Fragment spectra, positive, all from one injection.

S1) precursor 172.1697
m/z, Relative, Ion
60.0442, 1.1, C2H6NO+ loss of C8H16
116.1070, 12.7, C6H14NO+ loss of C4H8
130.1591, 11.5, C8H20N+ loss of C2H2O
172.1697, 100.0, C10H22NO+ precursor
[M+H]+ of C10H21NO, probably N,N-Dibutylacetamide, CCCCN(CCCC)C(C)=O. tR 13.1 min.
Chance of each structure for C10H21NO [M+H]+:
- N,N-Dibutylacetamide, CCCCN(CCCC)C(C)=O, p=0.71
- something else, p=0.29

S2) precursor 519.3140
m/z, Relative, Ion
447.2933, 100.0, C21H44NaO8+ loss of C3H4O2
448.2967, 23.2, 
449.2988, 2.8, 
519.3145, 58.3, C24H48NaO10+ precursor
Likely formula C24H48O10 ([M+Na]+, ion C24H48NaO10+). tR 13.1 min.
Chance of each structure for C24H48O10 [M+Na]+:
- CC(O)COC(C)COC(C)COC(C)COC(C)COC(C)COC(C)COCCC(=O)O, p=0.22
- CC(O)COC(C)COC(C)COC(C)COC(C)COC(C)COC(C)COC(C)C(=O)O (in silico), p=0.04
- CCCCCCCOCCOCCOCCOCCOCCOCCOCCOCCC(=O)O, p=0.03
- CC(CO)OCC(C)OCC(C)OCC(C)OCC(C)OCC(C)OCC(C)OCCC(=O)O (in silico), p=0.03
- something else, p=0.68

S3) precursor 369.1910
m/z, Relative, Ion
59.0489, 28.7, C3H7O+
69.0696, 3.6, 
79.0542, 2.1, 
149.0232, 60.6, C8H5O3+
167.0337, 42.6, C8H7O4+
185.0445, 4.9, C8H9O5+ loss of C11H20O2
189.0545, 21.7, C11H9O3+ loss of C8H20O4
207.0650, 18.7, C11H11O4+ loss of C8H18O3
235.0963, 6.0, C13H15O4+ loss of C6H14O3
253.1069, 100.0, C13H17O5+ loss of C6H12O2
254.1100, 4.7, 
293.1382, 95.8, C16H21O5+ loss of C3H8O2
294.1416, 5.9, 
327.0778, 5.7, 
Likely formula C19H28O7 ([M+H]+, ion C19H29O7+). tR 13.2 min.

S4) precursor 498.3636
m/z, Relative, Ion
57.0333, 7.4, C3H5O+
59.0489, 100.0, C3H7O+
60.0524, 4.8, 
69.0697, 3.6, 
97.0646, 20.6, C6H9O+
99.0805, 3.7, 
115.0752, 77.0, C6H11O2+
116.0784, 7.0, 
117.0908, 57.5, C6H13O2+
118.0940, 4.0, 
149.0232, 6.0, C8H5O3+
175.1328, 4.1, C9H19O3+
193.0499, 3.8, 
207.0648, 4.9, C11H11O4+
Likely formula C24H48O9 ([M+NH4]+, ion C24H52NO9+). tR 13.3 min.

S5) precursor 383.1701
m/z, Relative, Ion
59.0490, 19.2, C3H7O+
69.0698, 6.4, C5H9+
79.0541, 7.3, C6H7+
131.0704, 10.2, C6H11O3+
149.0235, 79.3, C8H5O3+
150.0269, 3.9, 
167.0341, 100.0, C8H7O4+
168.0372, 4.9, 
185.0447, 13.4, C8H9O5+ loss of C11H18O3
207.0654, 18.4, C11H11O4+ loss of C8H16O4
235.0968, 4.2, C13H15O4+ loss of C6H12O4
253.1074, 56.2, C13H17O5+ loss of C6H10O3
254.1109, 4.7, 
293.1387, 23.4, C16H21O5+ loss of C3H6O3
Likely formula C19H26O8 ([M+H]+, ion C19H27O8+). tR 13.3 min.

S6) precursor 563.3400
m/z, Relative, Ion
273.1676, 0.9, C12H26NaO5+
313.1629, 1.0, C14H26NaO6+
331.2105, 1.4, C17H31O6+
371.2038, 2.9, C17H32NaO7+ loss of C9H20O4
372.2080, 0.5, 
389.2529, 1.4, C20H37O7+ loss of C6H15NaO4
429.2447, 2.3, C20H38NaO8+ loss of C6H14O3
447.2937, 2.2, 
487.2859, 1.0, C23H44NaO9+ loss of C3H8O2
491.3196, 1.1, 
505.3349, 19.6, C24H50NaO9+ loss of C2H2O2
506.3386, 4.9, 
507.3418, 0.8, 
563.3401, 100.0, C26H52NaO11+ precursor
Likely formula C26H52O11 ([M+Na]+, ion C26H52NaO11+). tR 13.3 min.
Chance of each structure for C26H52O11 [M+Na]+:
- CC(O)COC(C)COC(C)COC(C)COC(C)COC(C)COC(C)COC(C)COCC(=O)O (in silico), p=0.09
- CC(CO)OCC(C)OCC(C)OCC(C)OCC(C)OCC(C)OCC(C)OCC(C)OCC(=O)O (in silico), p=0.06
- something else, p=0.85

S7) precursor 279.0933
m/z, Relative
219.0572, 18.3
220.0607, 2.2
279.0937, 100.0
Ion formula probably C18H16OP+. This scan alone may not settle the call. tR 13.4 min.

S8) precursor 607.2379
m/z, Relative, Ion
149.0235, 99.2, C8H5O3+
150.0269, 8.2, 
189.0548, 65.1, C11H9O3+
190.0581, 7.4, 
193.0497, 84.8, C10H9O4+
194.0530, 8.5, 
207.0654, 12.6, C11H11O4+
233.0810, 16.2, C13H13O4+
251.0917, 7.3, C13H15O5+
255.0860, 59.9, C12H15O6+
295.1179, 100.0, C15H19O6+
296.1211, 15.9, 
341.0660, 19.5, 
385.0920, 11.7, 
Ion formula probably C28H40NaO13+. This scan alone may not settle the call. tR 13.4 min.

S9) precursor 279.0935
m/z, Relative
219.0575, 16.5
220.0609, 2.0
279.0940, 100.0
Ion formula probably C18H16OP+. This scan alone may not settle the call. tR 13.4 min.

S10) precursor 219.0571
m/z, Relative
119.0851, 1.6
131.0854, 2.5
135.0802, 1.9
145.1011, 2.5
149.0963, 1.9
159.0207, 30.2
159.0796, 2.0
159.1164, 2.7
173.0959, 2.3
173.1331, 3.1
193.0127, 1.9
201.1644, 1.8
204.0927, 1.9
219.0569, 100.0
Ion formula probably C12H12O2P+. tR 13.4 min.

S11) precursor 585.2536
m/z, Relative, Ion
59.0490, 5.0, C3H7O+
99.0075, 6.3, C4H3O3+
143.0336, 5.0, C6H7O4+
149.0233, 41.0, C8H5O3+
157.0495, 10.1, C7H9O4+
189.0546, 26.7, C11H9O3+
193.0495, 100.0, C10H9O4+
207.0652, 24.8, C11H11O4+
233.0808, 15.0, C13H13O4+
251.0912, 9.9, C13H15O5+
255.0859, 18.2, C12H15O6+
295.1174, 33.4, C15H19O6+
309.1331, 15.4, C16H21O6+
323.1490, 13.0, C17H23O6+
Likely formula C28H40O13 ([M+H]+, ion C28H41O13+). This ion alone may not settle the call. tR 13.7 min.

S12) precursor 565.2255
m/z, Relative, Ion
129.0522, 5.2, C4H10NaO3+
149.0234, 8.2, C8H5O3+
217.0861, 8.2, C13H13O3+
227.0528, 18.3, C8H12NaO6+
245.0633, 17.6, C8H14NaO7+
253.1074, 15.5, C13H17O5+
321.1698, 34.7, C18H25O5+
322.1733, 6.1, 
361.1625, 5.4, C18H26NaO6+
431.1678, 41.4, C21H28NaO8+ loss of C5H10O4
432.1709, 9.0, 
433.1462, 7.4, C20H26NaO9+ loss of C6H12O3
479.1531, 8.8, 
565.2258, 100.0, C26H38NaO12+ precursor
Likely formula C26H38O12 ([M+Na]+, ion C26H38NaO12+). tR 13.7 min.

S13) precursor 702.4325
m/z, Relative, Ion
328.2019, 5.4, C19H26N3O2+
414.2757, 2.7, C24H36N3O3+
416.2548, 11.0, C23H34N3O4+
417.2575, 2.7, 
458.3019, 8.5, C26H40N3O4+
459.3055, 3.5, 
586.3848, 3.4, C33H52N3O6+ loss of C5H8O3
640.4313, 3.4, C37H58N3O6+ loss of CH2O3
641.4369, 2.9, 
658.4434, 4.7, C37H60N3O7+ loss of CO2
659.4457, 4.4, 
684.4223, 10.7, C38H58N3O8+ loss of H2O
685.4249, 5.0, 
702.4329, 100.0, C38H60N3O9+ precursor
Likely formula C38H59N3O9 ([M+H]+, ion C38H60N3O9+). tR 13.7 min.

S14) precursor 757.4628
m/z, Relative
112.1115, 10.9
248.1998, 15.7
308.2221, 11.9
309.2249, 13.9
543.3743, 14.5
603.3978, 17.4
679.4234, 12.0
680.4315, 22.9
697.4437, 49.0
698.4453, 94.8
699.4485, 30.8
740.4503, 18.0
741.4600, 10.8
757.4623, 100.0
Ion formula probably C42H65N2O10+. This scan alone may not settle the call. tR 13.8 min.

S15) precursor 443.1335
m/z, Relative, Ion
149.0235, 100.0, C8H5O3+
150.0268, 5.2, 
189.0549, 23.1, C11H9O3+
193.0497, 10.8, C10H9O4+
233.0811, 4.7, C13H13O4+
341.0661, 28.6, C18H13O7+ loss of C5H10O2
342.0695, 4.1, 
385.0924, 3.6, 
Ion formula probably C23H23O9+. tR 14.0 min.

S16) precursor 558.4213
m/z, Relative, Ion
57.0333, 7.7, C3H5O+
59.0490, 100.0, C3H7O+
99.0798, 4.8, C6H11O+
101.0958, 4.0, 
115.0752, 8.9, C6H11O2+
117.0909, 66.3, C6H13O2+
149.0233, 36.4, C8H5O3+
175.1332, 7.7, C9H19O3+
189.0547, 20.7, C11H9O3+
193.0495, 12.0, C10H9O4+
207.0646, 5.5, C11H11O4+
235.0947, 2.3, 
341.0654, 8.5, 
385.0913, 3.1, 
[M+NH4]+ of C27H56O10, probably PPG (9), CC(O)COC(C)COC(C)COC(C)COC(C)COC(C)COC(C)COC(C)COC(C)CO. tR 14.0 min.
Chance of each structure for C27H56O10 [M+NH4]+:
- PPG (9), CC(O)COC(C)COC(C)COC(C)COC(C)COC(C)COC(C)COC(C)COC(C)CO, p=0.86
- something else, p=0.14

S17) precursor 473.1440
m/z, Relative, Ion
133.0282, 4.0, C8H5O2+
149.0232, 100.0, C8H5O3+
175.0388, 17.1, C10H7O3+
193.0493, 69.7, C10H9O4+
219.0649, 4.9, C12H11O4+
263.0911, 4.1, C14H15O5+
341.0652, 66.9, C18H13O7+ loss of C6H12O3
342.0688, 4.4, 
359.0758, 47.3, C18H15O8+ loss of C6H10O2
360.0793, 3.6, 
385.0915, 91.7, C20H17O8+ loss of C4H8O2
386.0949, 6.6, 
429.1176, 40.9, C22H21O9+ loss of C2H4O
473.1439, 14.5, C24H25O10+ precursor
[M+H]+ of C24H24O10; a weak lead is O=C1OCCOCCOC(=O)c2cccc(c2)C(=O)OCCOCCOC(=O)c2cccc1c2 or something close to it. tR 14.1 min.
Chance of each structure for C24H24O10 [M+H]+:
- O=C1OCCOCCOC(=O)c2ccc(cc2)C(=O)OCCOCCOC(=O)c2ccc1cc2, p=0.30
- O=C1OCCOCCOC(=O)c2cccc(c2)C(=O)OCCOCCOC(=O)c2cccc1c2, p=0.10
- O=C1OCCOCCOC(=O)c2ccccc2C(=O)OCCOCCOC(=O)c2ccccc21, p=0.05
- something else, p=0.55

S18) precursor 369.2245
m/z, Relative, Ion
327.0804, 0.6, 
327.1780, 12.3, C15H28NaO6+ loss of C3H6
328.1811, 1.8, 
369.2249, 100.0, C18H34NaO6+ precursor
Likely formula C18H34O6 ([M+Na]+, ion C18H34NaO6+). tR 14.2 min.

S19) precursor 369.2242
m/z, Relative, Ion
327.1778, 12.1, C15H28NaO6+ loss of C3H6
328.1812, 1.9, 
369.2246, 100.0, C18H34NaO6+ precursor
Likely formula C18H34O6 ([M+Na]+, ion C18H34NaO6+). tR 14.2 min.

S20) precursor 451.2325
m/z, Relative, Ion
69.0696, 23.2, C5H9+
87.0802, 9.2, C5H11O+
149.0233, 5.5, C8H5O3+
175.0025, 11.2, 
193.0130, 100.0, C9H5O5+
194.0164, 8.0, 
207.0651, 4.4, C11H11O4+
211.0236, 5.3, C9H7O6+
243.0650, 7.4, C14H11O4+
261.0757, 11.0, C14H13O5+ loss of C10H22O3
279.0863, 3.4, 
365.1594, 15.2, C19H25O7+ loss of C5H10O
366.1629, 2.9, 
451.2313, 2.8, C24H35O8+ precursor
Ion formula probably C24H35O8+. tR 14.3 min.

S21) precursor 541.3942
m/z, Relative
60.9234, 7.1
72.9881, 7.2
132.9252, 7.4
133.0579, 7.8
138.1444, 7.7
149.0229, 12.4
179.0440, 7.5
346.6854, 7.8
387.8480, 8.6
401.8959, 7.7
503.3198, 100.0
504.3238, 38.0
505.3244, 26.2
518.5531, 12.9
The ion is C27H57O10+. This scan alone may not settle the call. tR 14.4 min.

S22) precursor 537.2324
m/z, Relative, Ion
69.0697, 5.7, C5H9+
99.0074, 4.1, C4H3O3+
133.0282, 5.0, C8H5O2+
149.0233, 58.3, C8H5O3+
157.0494, 5.5, C7H9O4+
189.0546, 33.0, C11H9O3+
193.0495, 100.0, C10H9O4+
207.0652, 13.0, C11H11O4+
217.0858, 11.9, C13H13O3+
233.0808, 14.9, C13H13O4+
251.0912, 5.7, C13H15O5+
255.0863, 26.2, C12H15O6+
275.1274, 4.0, 
295.1176, 30.9, C15H19O6+
Ion formula probably C27H37O11+. tR 14.4 min.

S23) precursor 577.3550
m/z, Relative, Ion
461.1419, 5.2, 
505.3347, 100.0, C24H50NaO9+ loss of C3H4O2
506.3380, 28.0, 
507.3403, 4.7, 
577.3556, 49.9, C27H54NaO11+ precursor
Ion formula probably C27H54NaO11+. This scan alone may not settle the call. tR 14.4 min.
Chance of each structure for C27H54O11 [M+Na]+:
- CC(O)COC(C)COC(C)COC(C)COC(C)COC(C)COC(C)COC(C)COCCC(=O)O, p=0.21
- CCCCCCCCOCCOCCOCCOCCOCCOCCOCCOCCOCCC(=O)O, p=0.20
- something else, p=0.59

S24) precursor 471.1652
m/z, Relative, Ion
69.0697, 6.5, C5H9+
149.0234, 100.0, C8H5O3+
150.0267, 8.2, 
193.0497, 25.9, C10H9O4+
194.0531, 2.8, 
199.0756, 4.2, C13H11O2+
217.0861, 26.8, C13H13O3+
218.0894, 3.9, 
261.1124, 6.7, C15H17O4+
341.0659, 25.0, C18H13O7+ loss of C7H14O2
342.0691, 5.1, 
359.0765, 4.4, C18H15O8+ loss of C7H12O
385.0919, 4.9, C20H17O8+ loss of C5H10O
471.1657, 2.1, C25H27O9+ precursor
Ion formula probably C25H27O9+. This ion alone may not settle the call. tR 14.5 min.

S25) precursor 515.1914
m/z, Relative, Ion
69.0697, 8.2, C5H9+
149.0233, 100.0, C8H5O3+
175.0389, 8.7, C10H7O3+
193.0495, 87.2, C10H9O4+
217.0858, 22.9, C13H13O3+
237.0756, 10.8, C12H13O5+
261.1120, 7.4, C15H17O4+
341.0656, 59.3, C18H13O7+ loss of C9H18O3
342.0688, 10.8, 
359.0760, 43.6, C18H15O8+ loss of C9H16O2
385.0918, 91.8, C20H17O8+ loss of C7H14O2
386.0950, 17.7, 
429.1179, 44.0, C22H21O9+ loss of C5H10O
430.1210, 9.5, 
Ion formula probably C27H31O10+. tR 14.5 min.

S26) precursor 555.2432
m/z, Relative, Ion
59.0490, 12.7, C3H7O+
69.0696, 12.9, C5H9+
89.0594, 7.1, C4H9O2+
149.0233, 100.0, C8H5O3+
167.0339, 7.3, C8H7O4+
189.0547, 11.1, C11H9O3+
193.0495, 25.9, C10H9O4+
207.0651, 38.3, C11H11O4+
217.0856, 21.3, C13H13O3+
235.0964, 41.1, C13H15O4+
253.1071, 6.6, C13H17O5+
275.1272, 10.9, C16H19O4+
293.1383, 18.4, C16H21O5+
351.1801, 54.2, C19H27O6+
Ion formula probably C27H39O12+. This ion alone may not settle the call. tR 14.6 min.

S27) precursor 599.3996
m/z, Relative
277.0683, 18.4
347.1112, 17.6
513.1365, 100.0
Ion formula probably C29H59O12+. This ion alone may not settle the call. tR 14.6 min.

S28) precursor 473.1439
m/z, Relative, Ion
133.0281, 3.5, 
149.0232, 100.0, C8H5O3+
150.0265, 3.9, 
175.0388, 14.2, C10H7O3+
193.0493, 72.0, C10H9O4+
219.0648, 4.9, C12H11O4+
237.0763, 4.2, C12H13O5+
263.0911, 2.9, 
341.0652, 64.3, C18H13O7+ loss of C6H12O3
343.0812, 2.9, 
359.0757, 44.5, C18H15O8+ loss of C6H10O2
385.0915, 81.1, C20H17O8+ loss of C4H8O2
429.1174, 37.5, C22H21O9+ loss of C2H4O
473.1433, 15.4, C24H25O10+ precursor
[M+H]+ of C24H24O10; a weak lead is O=C1OCCOCCOC(=O)c2cccc(c2)C(=O)OCCOCCOC(=O)c2cccc1c2 or something close to it. tR 14.7 min.
Chance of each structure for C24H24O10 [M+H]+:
- O=C1OCCOCCOC(=O)c2ccc(cc2)C(=O)OCCOCCOC(=O)c2ccc1cc2, p=0.30
- O=C1OCCOCCOC(=O)c2cccc(c2)C(=O)OCCOCCOC(=O)c2cccc1c2, p=0.10
- O=C1OCCOCCOC(=O)c2ccccc2C(=O)OCCOCCOC(=O)c2ccccc21, p=0.05
- something else, p=0.55

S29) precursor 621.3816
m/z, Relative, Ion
273.0946, 2.8, C10H18NaO7+
331.2078, 1.6, C15H32NaO6+
371.2027, 3.9, C17H32NaO7+
389.2497, 1.8, C18H38NaO7+
391.1728, 2.2, 
429.2445, 4.0, C20H38NaO8+ loss of C9H20O4
447.2960, 1.7, C23H43O8+ loss of C6H15NaO4
463.3402, 1.8, 
487.2851, 2.4, 
505.3364, 3.3, C26H49O9+ loss of C3H9NaO3
507.1851, 2.7, 
563.3768, 20.8, 
564.3799, 6.5, 
621.3820, 100.0, C29H58NaO12+ precursor
Ion formula probably C29H58NaO12+. tR 14.7 min.
Chance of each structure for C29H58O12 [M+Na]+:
- CC(O)COC(C)COC(C)COC(C)COC(C)COC(C)COC(C)COC(C)COC(C)COCC(=O)O (in silico), p=0.09
- CC(CO)OCC(C)OCC(C)OCC(C)OCC(C)OCC(C)OCC(C)OCC(C)OCC(C)OCC(=O)O (in silico), p=0.05
- something else, p=0.86

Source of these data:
Source given for the study: environmental samples
Mass spectrometer: Q Exactive
Preparation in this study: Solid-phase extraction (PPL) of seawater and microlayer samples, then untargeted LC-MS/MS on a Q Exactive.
Setting: seaspray mesocosm
Material: filter
Extract: solid-phase extraction (PPL)
Dataset: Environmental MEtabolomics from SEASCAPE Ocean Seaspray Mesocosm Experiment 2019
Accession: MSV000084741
